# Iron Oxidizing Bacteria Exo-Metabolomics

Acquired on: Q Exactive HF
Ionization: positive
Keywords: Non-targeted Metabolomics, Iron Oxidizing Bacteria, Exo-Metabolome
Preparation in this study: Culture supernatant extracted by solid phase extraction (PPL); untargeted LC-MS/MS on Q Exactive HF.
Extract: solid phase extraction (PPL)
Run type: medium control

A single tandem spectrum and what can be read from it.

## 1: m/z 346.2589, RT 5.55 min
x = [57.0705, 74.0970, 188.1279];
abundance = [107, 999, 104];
annotation = ["C4H9+", "C4H12N+", "C9H18NO3+"]
Annotation: Ion formula probably C18H36NO5+.
Ranked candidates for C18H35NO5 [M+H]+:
  hexanoyl 2-[1-(diethylamino)-1-hydroxyethyl]hexaneperoxoate, CCCCCC(=O)OOC(=O)C(CCCC)C(C)(O)N(CC)CC (26%)
  something else (74%)
